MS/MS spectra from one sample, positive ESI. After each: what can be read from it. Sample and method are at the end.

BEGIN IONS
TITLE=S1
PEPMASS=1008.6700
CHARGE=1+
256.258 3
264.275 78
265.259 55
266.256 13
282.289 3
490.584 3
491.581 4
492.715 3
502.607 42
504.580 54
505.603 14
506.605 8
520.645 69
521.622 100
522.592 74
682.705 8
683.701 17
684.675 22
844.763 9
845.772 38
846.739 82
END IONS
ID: Tentative composition C52H96NO17+. The selected precursor is its M+2 isotope peak. tR 3049 s.

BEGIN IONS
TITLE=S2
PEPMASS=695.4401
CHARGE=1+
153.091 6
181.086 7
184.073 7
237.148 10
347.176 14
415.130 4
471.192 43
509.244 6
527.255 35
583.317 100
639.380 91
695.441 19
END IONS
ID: Mass differences fit C4H8 to 639.380. Ranked ion formulas (unconfirmed): C42H64O6P+, score 0.11. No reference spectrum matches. tR 3056 s.

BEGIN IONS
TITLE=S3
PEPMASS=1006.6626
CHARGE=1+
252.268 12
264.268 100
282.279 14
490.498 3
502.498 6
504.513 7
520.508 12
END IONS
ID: Tentatively iGb3Cer d18:1/16:0, CCCCCCCCCCCCCC=CC(O)C(COC1OC(CO)C(OC2OC(CO)C(O)C(OC3OC(CO)C(O)C(O)C3O)C2O)C(O)C1O)NC(=O)CCCCCCCCCCCCCCC or a related isomer (C52H97NO18, [M+H-H2O]+). Class: Sphingolipids. (p = 0.53). tR 3041 s.
Peak formulas, by exact mass: m/z 252.268 C17H34N+ | m/z 264.268 C18H34N+ | m/z 282.279 C18H36NO+ | m/z 502.498 C34H64NO+ | m/z 504.513 C34H66NO+
Candidates for C52H97NO18 [M+H-H2O]+, with the chance of each: 0.24 CCCCCCCCCCCCCC=CC(O)C(COC1OC(CO)C(OC2OC(CO)C(OC3OC(CO)C(O)C(O)C3O)C(O)C2O)C(O)C1O)NC(=O)CCCCCCCCCCCCCCC | 0.06 iGb3Cer d18:1/16:0, CCCCCCCCCCCCCC=CC(O)C(COC1OC(CO)C(OC2OC(CO)C(O)C(OC3OC(CO)C(O)C(O)C3O)C2O)C(O)C1O)NC(=O)CCCCCCCCCCCCCCC | 0.04 CCCCCCCCCCCCCC=CC(O)C(COC1OC(COC2OC(COC3OC(CO)C(O)C(O)C3O)C(O)C(O)C2O)C(O)C(O)C1O)NC(=O)CCCCCCCCCCCCCCC | 0.66 something else

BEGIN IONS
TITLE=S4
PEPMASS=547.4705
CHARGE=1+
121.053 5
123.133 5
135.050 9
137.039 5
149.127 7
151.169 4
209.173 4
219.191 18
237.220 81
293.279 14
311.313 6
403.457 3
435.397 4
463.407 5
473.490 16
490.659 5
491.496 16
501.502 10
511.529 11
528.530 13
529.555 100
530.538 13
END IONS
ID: Tentative composition C35H63O4+. Much of the strong signal is not assigned to this ion. tR 3036 s.

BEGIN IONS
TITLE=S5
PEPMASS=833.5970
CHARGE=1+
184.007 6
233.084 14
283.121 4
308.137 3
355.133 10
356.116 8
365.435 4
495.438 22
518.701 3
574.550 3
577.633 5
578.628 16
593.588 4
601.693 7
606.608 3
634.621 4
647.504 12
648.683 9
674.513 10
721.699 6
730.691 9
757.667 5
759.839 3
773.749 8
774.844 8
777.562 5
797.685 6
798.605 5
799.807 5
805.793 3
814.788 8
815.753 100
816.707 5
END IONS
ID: Tentative composition C44H86N2O10P+. Another ion of the same compound would help confirm this. tR 3036 s.

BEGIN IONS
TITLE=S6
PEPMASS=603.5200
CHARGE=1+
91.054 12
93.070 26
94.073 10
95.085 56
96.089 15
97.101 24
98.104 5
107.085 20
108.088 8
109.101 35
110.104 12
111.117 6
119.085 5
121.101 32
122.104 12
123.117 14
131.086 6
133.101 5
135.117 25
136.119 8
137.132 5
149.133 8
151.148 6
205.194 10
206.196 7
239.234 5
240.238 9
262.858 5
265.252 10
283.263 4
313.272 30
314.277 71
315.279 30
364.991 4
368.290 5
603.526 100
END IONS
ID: Tentative composition C39H69O4+. The selected precursor is its M+2 isotope peak. (p = 0.52). tR 3027 s.

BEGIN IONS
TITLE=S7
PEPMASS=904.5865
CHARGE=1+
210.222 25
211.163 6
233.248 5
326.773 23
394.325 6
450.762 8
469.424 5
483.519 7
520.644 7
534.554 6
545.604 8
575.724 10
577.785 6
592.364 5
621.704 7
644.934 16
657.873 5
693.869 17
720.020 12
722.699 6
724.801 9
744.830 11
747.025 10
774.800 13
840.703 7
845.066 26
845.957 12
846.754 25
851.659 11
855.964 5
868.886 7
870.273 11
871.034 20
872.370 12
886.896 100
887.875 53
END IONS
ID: Tentative composition C47H87NO13P+. Much of the strong signal is not assigned to this ion. tR 3052 s.

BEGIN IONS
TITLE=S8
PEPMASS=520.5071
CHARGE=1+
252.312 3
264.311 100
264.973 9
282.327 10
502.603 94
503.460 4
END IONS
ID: Ion formula C34H66NO2+; adduct and structure open. A better scan would help confirm this. Much of the strong signal is not assigned to this ion. tR 3047 s.

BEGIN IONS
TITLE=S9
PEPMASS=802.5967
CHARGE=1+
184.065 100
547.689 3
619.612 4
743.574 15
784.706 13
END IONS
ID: Tentative composition C44H85NO9P+. A better scan would help confirm this. (p = 0.55). tR 3035 s.

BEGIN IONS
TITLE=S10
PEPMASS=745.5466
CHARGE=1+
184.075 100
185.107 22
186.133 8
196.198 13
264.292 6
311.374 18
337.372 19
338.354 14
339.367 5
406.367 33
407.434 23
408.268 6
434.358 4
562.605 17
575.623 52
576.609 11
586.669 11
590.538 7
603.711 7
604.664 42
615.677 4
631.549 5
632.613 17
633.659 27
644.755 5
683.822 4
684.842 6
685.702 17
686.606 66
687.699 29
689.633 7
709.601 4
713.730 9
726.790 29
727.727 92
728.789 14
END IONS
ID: Likely the lipid PC 32:3 (C40H74NO8P, [M+NH4]+). Much of the strong signal is not assigned to this ion. tR 3032 s.

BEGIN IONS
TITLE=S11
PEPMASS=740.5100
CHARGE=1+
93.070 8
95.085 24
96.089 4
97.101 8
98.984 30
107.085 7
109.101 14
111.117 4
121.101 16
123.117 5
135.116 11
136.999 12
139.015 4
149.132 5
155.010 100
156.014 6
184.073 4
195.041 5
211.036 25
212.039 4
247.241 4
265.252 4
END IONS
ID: By mass alone: 135.116 C10H15+, 121.101 C9H13+, 109.101 C8H13+, 107.085 C8H11+, 97.101 C7H13+, 95.085 C7H11+, 93.070 C7H9+. No confident formula. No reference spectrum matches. tR 3024 s.

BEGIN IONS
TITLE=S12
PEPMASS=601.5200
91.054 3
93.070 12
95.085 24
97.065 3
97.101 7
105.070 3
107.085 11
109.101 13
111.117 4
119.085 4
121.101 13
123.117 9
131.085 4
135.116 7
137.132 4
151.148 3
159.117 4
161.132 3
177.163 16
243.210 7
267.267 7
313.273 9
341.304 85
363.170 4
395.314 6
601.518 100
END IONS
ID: Tentative composition C39H69O4+. tR 3055 s.
Peak formulas, by exact mass: m/z 91.054 C7H7+ | m/z 93.070 C7H9+ | m/z 95.085 C7H11+ | m/z 97.101 C7H13+ | m/z 105.070 C8H9+ | m/z 107.085 C8H11+ | m/z 109.101 C8H13+ | m/z 111.117 C8H15+ | m/z 119.085 C9H11+ | m/z 121.101 C9H13+ | m/z 123.117 C9H15+ | m/z 131.085 C10H11+ | m/z 135.116 C10H15+ | m/z 137.132 C10H17+ | m/z 159.117 C12H15+ | m/z 177.163 C13H21+ | m/z 243.210 C18H27+ | m/z 267.267 C18H35O+ | m/z 313.273 C19H37O3+ | m/z 341.304 C21H41O3+ | m/z 395.314 C24H43O4+ | m/z 601.518 precursor

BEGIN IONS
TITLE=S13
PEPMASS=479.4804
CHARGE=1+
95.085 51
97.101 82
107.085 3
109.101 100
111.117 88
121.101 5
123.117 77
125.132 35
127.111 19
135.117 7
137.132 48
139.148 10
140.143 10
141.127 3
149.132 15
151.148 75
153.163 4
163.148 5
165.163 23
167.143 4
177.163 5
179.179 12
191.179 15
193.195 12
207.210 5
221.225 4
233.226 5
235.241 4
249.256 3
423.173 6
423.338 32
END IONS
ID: Ranked ion formulas (unconfirmed): C32H63O2+, score 0.56. If C32H63O2+: fragment formulas: 233.226 C17H29+, 221.225 C16H29+, 207.210 C15H27+, 193.195 C14H25+, 191.179 C14H23+, 179.179 C13H23+, 177.163 C13H21+, 165.163 C12H21+, 163.148 C12H19+, 151.148 C11H19+, 149.132 C11H17+, 139.148 C10H19+, 137.132 C10H17+, 135.117 C10H15+, 127.111 C8H15O+, 125.132 C9H17+, 123.117 C9H15+, 121.101 C9H13+, 111.117 C8H15+, 109.101 C8H13+, 97.101 C7H13+, 95.085 C7H11+. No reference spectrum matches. tR 3048 s.

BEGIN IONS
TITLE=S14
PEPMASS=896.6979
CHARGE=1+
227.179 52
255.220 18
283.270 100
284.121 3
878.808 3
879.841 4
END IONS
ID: Tentative composition C48H98NO13+. A better scan would help confirm this. Much of the strong signal is not assigned to this ion. tR 3046 s.

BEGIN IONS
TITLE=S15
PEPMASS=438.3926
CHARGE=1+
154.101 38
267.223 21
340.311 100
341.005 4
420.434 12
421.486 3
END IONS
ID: Ion formula C27H52NO3+; adduct and structure open. A better scan would help confirm this. (p = 0.96). tR 3039 s.
Peak formulas, by exact mass: m/z 340.311 C25H40+•

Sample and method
Organism: Homo sapiens
Acquired on: LTQ Orbitrap Velos
Time: 0 h
Material: primary human airway epithelial cells
Method: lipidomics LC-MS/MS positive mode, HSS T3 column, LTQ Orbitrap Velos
Treatment: mock infection
Study: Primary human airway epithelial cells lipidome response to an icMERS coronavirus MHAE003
